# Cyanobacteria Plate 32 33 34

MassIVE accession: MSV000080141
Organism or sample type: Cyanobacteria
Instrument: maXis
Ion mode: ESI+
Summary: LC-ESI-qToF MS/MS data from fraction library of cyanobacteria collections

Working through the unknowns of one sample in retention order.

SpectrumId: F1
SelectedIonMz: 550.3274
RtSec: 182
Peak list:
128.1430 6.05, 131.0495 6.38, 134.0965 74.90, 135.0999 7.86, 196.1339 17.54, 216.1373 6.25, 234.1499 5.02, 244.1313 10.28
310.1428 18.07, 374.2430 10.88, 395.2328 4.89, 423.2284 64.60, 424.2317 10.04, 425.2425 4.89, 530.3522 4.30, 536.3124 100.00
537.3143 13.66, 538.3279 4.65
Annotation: Tentative composition C32H44N3O5+. Confidence 0.51.
Fragment ions: m/z 536.3124 C31H42N3O5+ (loss of CH2); m/z 425.2425 C25H33N2O4+; m/z 423.2284 C25H31N2O4+; m/z 395.2328 C24H31N2O3+; m/z 374.2430 C21H32N3O3+; m/z 310.1428 C19H20NO3+; m/z 234.1499 C14H20NO2+; m/z 216.1373 C14H18NO+; m/z 196.1339 C11H18NO2+; m/z 134.0965 C9H12N+; m/z 131.0495 C9H7O+; m/z 128.1430 C8H18N+

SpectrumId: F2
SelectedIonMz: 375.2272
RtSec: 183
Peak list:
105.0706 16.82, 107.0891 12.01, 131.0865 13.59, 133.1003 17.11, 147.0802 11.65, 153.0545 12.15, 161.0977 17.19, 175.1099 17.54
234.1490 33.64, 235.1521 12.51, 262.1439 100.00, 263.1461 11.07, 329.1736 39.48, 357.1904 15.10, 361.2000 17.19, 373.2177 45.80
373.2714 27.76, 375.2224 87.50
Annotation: Low-mass fragments fit 131.0865 C10H11+, 105.0706 C8H9+.

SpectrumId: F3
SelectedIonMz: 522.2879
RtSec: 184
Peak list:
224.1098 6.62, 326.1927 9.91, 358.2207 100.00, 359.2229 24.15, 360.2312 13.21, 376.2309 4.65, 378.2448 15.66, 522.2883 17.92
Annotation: Candidate ion formulas, none certain: C28H44NO6S+ (97% of fragment height).

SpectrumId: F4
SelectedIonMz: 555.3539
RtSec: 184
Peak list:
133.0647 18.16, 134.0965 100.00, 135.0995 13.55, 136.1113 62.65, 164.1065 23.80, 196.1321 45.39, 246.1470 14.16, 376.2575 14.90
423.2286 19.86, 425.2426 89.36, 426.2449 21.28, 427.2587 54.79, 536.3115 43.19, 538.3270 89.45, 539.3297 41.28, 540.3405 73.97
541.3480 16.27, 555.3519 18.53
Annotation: Tentative composition C31H47N4O5+. Confidence 0.65.
Fragment ions: m/z 555.3519 precursor; m/z 538.3270 C31H44N3O5+ (loss of NH3); m/z 427.2587 C25H35N2O4+; m/z 425.2426 C25H33N2O4+; m/z 423.2286 C25H31N2O4+; m/z 376.2575 C21H34N3O3+; m/z 196.1321 C11H18NO2+; m/z 164.1065 C10H14NO+; m/z 136.1113 C9H14N+; m/z 134.0965 C9H12N+; m/z 133.0647 C9H9O+

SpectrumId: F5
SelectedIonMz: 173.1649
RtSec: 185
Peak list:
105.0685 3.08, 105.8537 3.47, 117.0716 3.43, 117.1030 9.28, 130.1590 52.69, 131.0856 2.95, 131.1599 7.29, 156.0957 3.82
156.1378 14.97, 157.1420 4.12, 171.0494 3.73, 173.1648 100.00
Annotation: Likely formula C9H20N2O ([M+H]+, ion C9H21N2O+). This scan alone may not settle the call. Confidence 0.84.
Fragment ions: m/z 173.1648 precursor; m/z 156.1378 C9H18NO+ (loss of NH3); m/z 130.1590 C8H20N+ (loss of HNCO); m/z 117.1030 C5H13N2O+ (loss of C4H8)
Structure candidates for C9H20N2O [M+H]+, most likely first: 1,1-dibutylurea, CCCCN(CCCC)C(N)=O: 25%; 1,1-bis(2-methylpropyl)urea, CC(C)CN(CC(C)C)C(N)=O: 3%; other: 72%

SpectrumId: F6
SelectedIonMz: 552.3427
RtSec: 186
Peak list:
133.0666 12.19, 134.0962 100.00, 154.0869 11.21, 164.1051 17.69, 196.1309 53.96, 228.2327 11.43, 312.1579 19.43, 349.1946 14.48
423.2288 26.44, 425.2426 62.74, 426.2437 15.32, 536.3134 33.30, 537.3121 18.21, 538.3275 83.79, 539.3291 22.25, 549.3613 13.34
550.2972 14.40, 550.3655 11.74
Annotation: Low-mass fragments fit 154.0869 C8H12NO2+, 134.0962 C9H12N+.

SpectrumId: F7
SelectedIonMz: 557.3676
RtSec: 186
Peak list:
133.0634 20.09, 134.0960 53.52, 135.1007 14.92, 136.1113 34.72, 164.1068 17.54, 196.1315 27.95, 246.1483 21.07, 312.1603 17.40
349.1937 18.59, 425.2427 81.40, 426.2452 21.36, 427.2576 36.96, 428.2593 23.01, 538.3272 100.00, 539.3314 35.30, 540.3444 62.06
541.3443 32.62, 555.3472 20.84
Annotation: Low-mass fragments fit 136.1113 C9H14N+, 134.0960 C9H12N+.

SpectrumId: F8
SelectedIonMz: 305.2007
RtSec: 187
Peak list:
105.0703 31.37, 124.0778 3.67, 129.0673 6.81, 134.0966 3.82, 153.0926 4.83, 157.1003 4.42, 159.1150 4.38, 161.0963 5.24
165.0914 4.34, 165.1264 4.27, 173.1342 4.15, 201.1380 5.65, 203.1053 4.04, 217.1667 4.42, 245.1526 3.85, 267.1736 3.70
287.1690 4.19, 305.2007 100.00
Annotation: Tentative composition C21H25N2+.

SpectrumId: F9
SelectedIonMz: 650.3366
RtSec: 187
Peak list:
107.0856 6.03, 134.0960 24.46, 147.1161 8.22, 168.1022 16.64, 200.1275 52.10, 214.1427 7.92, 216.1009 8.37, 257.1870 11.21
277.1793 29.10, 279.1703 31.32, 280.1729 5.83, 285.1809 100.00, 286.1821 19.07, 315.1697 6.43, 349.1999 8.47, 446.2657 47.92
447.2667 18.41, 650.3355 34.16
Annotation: Low-mass fragments fit 147.1161 C11H15+, 134.0960 C9H12N+, 107.0856 C8H11+.

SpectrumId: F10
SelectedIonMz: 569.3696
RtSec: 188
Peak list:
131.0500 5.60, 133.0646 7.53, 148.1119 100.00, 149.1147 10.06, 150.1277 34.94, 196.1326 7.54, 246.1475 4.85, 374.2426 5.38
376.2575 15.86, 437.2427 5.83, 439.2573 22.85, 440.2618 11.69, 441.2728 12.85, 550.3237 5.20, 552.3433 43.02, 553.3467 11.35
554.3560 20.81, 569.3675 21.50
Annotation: Neutral losses: NH3 to 552.3433. Low-mass fragments fit 150.1277 C10H16N+, 148.1119 C10H14N+.

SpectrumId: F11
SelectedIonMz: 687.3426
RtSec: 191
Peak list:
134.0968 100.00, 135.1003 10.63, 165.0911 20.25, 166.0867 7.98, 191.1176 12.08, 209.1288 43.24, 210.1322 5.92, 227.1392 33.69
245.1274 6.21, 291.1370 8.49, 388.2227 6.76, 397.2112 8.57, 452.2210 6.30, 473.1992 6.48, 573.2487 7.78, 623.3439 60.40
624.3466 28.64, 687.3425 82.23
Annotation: Tentative composition C35H51N4O8S+. Confidence 0.79.
Fragment ions: m/z 687.3425 precursor; m/z 473.1992 C26H33O6S+; m/z 452.2210 C22H34N3O5S+; m/z 388.2227 C21H30N3O4+; m/z 245.1274 C14H17N2O2+; m/z 227.1392 C11H19N2O3+; m/z 209.1288 C11H17N2O2+; m/z 191.1176 C11H15N2O+; m/z 166.0867 C9H12NO2+; m/z 165.0911 C10H13O2+; m/z 134.0968 C9H12N+

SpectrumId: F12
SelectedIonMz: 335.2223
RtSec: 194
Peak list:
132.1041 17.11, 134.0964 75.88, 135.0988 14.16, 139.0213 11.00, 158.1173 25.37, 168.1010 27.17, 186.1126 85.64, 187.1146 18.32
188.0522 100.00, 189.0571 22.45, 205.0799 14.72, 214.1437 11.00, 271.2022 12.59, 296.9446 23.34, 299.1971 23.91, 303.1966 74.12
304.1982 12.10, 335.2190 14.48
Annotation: Tentative composition C20H31O4+. Some main peaks are unassigned, so the spectrum may be mixed.

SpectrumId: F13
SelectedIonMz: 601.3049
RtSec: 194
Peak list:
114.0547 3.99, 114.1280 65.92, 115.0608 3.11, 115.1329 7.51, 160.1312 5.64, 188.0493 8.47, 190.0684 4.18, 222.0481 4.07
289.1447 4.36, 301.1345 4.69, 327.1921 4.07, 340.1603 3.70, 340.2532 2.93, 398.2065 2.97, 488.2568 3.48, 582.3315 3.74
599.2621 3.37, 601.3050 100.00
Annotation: Low-mass fragments fit 114.1280 C7H16N+, 114.0547 C5H8NO2+.

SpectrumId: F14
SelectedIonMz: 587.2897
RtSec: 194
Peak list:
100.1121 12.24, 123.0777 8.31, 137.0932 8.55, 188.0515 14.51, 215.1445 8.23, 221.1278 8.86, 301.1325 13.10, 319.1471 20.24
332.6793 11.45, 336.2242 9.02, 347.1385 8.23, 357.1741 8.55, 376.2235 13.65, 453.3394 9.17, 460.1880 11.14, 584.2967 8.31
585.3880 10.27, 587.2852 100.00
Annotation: Low-mass fragments fit 100.1121 C6H14N+.

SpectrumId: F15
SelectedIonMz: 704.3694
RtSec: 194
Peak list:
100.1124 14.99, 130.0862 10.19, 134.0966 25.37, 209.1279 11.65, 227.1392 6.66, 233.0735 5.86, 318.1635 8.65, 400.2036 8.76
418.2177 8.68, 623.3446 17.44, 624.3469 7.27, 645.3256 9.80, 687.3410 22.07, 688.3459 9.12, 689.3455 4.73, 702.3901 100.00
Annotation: Tentative composition C35H54N5O8S+. This ion alone may not settle the call. Confidence 0.72.
Fragment ions: m/z 687.3410 C35H51N4O8S+ (loss of NH3); m/z 227.1392 C11H19N2O3+; m/z 209.1279 C11H17N2O2+; m/z 134.0966 C9H12N+; m/z 130.0862 C6H12NO2+; m/z 100.1124 C6H14N+

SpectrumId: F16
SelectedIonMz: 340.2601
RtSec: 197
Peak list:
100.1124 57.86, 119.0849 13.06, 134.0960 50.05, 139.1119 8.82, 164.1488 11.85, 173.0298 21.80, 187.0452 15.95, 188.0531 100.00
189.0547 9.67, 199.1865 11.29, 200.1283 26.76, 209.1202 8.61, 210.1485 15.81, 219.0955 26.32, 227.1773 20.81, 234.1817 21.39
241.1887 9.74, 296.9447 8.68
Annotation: Low-mass fragments fit 134.0960 C9H12N+, 119.0849 C9H11+, 100.1124 C6H14N+.

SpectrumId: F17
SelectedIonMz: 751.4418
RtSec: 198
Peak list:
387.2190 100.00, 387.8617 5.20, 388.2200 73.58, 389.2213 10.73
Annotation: Tentative composition C42H64NaO10+. Confidence 0.62.
Fragment ions: m/z 387.2190 C23H31O5+

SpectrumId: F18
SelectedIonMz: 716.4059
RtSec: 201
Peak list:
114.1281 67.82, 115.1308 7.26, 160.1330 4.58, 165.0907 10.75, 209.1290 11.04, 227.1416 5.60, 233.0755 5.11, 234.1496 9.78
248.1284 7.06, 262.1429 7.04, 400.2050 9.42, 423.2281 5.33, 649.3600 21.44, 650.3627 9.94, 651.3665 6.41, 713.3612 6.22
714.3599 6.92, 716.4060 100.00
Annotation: Low-mass fragments fit 114.1281 C7H16N+.

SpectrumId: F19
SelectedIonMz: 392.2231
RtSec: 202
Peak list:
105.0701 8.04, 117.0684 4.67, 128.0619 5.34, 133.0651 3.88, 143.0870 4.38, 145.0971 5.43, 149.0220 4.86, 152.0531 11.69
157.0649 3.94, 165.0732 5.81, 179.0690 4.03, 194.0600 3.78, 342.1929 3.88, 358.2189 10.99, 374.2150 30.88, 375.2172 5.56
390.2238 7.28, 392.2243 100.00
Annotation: Low-mass fragments fit 105.0701 C8H9+.

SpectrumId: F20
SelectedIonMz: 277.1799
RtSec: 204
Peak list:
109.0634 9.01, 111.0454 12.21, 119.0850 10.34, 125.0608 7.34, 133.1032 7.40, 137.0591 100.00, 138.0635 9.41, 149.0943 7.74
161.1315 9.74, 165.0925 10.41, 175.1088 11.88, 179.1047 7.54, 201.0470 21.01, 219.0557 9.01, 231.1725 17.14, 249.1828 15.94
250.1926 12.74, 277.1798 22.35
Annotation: Tentative composition C17H25O3+. This scan alone may not settle the call. Confidence 0.81.
Fragment ions: m/z 277.1798 precursor; m/z 161.1315 C12H17+; m/z 137.0591 C8H9O2+; m/z 119.0850 C9H11+

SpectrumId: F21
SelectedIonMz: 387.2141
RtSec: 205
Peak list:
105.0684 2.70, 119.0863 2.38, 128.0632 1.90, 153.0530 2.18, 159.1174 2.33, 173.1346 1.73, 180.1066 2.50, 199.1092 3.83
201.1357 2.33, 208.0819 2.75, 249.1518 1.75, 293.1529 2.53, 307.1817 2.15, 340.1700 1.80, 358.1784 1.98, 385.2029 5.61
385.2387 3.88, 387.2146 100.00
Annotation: Likely formula C21H32O5 ([M+Na]+, ion C21H32NaO5+).

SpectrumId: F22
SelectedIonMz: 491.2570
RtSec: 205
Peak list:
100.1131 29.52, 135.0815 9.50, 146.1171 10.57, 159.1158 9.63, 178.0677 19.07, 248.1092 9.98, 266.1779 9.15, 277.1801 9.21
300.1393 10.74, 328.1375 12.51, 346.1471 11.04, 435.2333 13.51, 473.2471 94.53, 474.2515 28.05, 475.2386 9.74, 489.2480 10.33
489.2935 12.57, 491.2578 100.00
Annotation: Candidate ion formulas, none certain: C26H39N2O5S+ (83% of fragment height). Top candidate: [M+H]+ of C26H38N2O5S. Assuming C26H39N2O5S+: peaks explained: 473.2471 C26H37N2O4S+, 435.2333 C23H35N2O4S+, 346.1471 C19H24NO3S+, 328.1375 C19H22NO2S+, 277.1801 C17H25O3+, 266.1779 C12H28NO3S+, 248.1092 C14H18NOS+, 178.0677 C10H12NS+, 159.1158 C12H15+, 146.1171 C7H16NO2+, 100.1131 C6H14N+. Neutral losses: H2O to 473.2471.

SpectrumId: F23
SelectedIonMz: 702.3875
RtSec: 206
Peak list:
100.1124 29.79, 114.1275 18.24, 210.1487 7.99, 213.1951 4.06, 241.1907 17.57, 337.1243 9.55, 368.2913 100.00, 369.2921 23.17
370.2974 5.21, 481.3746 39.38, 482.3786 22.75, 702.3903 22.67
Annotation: Low-mass fragments fit 114.1275 C7H16N+, 100.1124 C6H14N+.

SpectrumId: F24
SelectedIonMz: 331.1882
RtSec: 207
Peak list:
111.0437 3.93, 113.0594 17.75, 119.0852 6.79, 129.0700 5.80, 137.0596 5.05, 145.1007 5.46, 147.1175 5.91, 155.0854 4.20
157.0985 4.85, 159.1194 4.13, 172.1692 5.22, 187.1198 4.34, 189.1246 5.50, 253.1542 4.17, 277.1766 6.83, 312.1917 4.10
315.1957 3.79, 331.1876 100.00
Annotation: Likely formula C18H28O4 ([M+Na]+, ion C18H28NaO4+). Confidence 0.73.
Fragment ions: m/z 331.1876 precursor; m/z 277.1766 C15H26NaO3+ (loss of C3H2O); m/z 189.1246 C11H18NaO+; m/z 155.0854 C12H11+; m/z 147.1175 C11H15+; m/z 145.1007 C11H13+; m/z 137.0596 C8H9O2+; m/z 129.0700 C10H9+; m/z 119.0852 C9H11+; m/z 113.0594 C6H9O2+; m/z 111.0437 C6H7O2+

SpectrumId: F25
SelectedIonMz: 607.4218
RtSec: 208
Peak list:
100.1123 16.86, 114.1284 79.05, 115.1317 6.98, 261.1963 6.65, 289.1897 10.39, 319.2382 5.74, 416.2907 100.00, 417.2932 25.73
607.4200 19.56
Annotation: Low-mass fragments fit 114.1284 C7H16N+, 100.1123 C6H14N+.
